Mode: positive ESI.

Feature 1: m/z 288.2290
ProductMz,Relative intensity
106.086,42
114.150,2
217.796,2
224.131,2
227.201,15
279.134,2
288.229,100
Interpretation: The ion is C17H31NNaO+. This ion alone may not settle the call. RT = 1223 s

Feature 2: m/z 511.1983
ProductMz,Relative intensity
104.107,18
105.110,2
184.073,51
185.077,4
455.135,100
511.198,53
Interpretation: Neutral losses: C4H8 to 455.135. By mass alone: 104.107 C5H14NO+. Commonly read as 104.107 (choline), though other structures fit. Formula: undetermined. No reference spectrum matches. RT = 1268 s

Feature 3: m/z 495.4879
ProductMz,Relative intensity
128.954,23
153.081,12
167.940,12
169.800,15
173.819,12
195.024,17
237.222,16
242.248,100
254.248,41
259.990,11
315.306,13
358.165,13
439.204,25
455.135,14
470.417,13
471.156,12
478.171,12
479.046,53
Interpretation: Ion formula probably C31H63N2O2+. RT = 1262 s

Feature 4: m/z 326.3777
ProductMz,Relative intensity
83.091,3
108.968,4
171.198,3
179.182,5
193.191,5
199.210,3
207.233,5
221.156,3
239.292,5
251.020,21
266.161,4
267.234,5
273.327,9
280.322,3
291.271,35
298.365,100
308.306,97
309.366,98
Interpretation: Ion formula probably C22H48N+. Some main peaks are unassigned, so the spectrum may be mixed. RT = 1212 s

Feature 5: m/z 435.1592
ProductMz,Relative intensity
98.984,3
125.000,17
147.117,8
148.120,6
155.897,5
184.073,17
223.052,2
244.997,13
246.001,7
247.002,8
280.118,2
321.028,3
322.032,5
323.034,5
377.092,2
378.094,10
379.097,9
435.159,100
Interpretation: Neutral losses: C4H8 to 379.097. By mass alone: 147.117 C11H15+. Formula: undetermined. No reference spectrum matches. RT = 1257 s

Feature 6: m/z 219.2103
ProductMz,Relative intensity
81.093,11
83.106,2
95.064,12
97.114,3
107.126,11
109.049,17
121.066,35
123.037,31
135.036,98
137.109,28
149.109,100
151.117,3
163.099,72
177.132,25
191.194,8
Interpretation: The ion is C16H27+. This scan alone may not settle the call. Some main peaks are unassigned, so the spectrum may be mixed. RT = 1237 s

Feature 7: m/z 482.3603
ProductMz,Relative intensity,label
104.035,100,C3H6NO3+
105.042,2,
181.045,4,
184.041,3,
240.092,6,
241.154,3,
423.403,2,
464.444,7,
465.450,35,
482.364,8,C24H53NO6P+ (precursor)
Interpretation: Likely the lipid LPC O-16:0 (C24H52NO6P, [M+H]+). This scan alone may not settle the call. Estimated probability 0.78. RT = 1256 s

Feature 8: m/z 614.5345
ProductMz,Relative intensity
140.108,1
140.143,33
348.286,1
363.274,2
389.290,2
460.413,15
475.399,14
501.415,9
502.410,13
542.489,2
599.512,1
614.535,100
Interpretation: Tentative formulas, best first: C36H72NO6+ (score 0.90, explains 96%). If C36H72NO6+: fragments: 502.410 C28H56NO6+, 501.415 C29H57O6+, 475.399 C27H55O6+, 389.290 C21H41O6+, 363.274 C19H39O6+. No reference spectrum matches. RT = 1242 s

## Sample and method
Sample origin: Homo sapiens
Instrument: LTQ Orbitrap Velos
Study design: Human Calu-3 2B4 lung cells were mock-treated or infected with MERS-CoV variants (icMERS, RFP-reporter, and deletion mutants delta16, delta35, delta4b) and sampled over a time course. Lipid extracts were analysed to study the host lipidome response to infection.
Method: lipidomics, positive mode
Material: Calu-3 2B4 cells
Time: 12 hours
Treatment: MERS-CoV expressing RFP infection
Project: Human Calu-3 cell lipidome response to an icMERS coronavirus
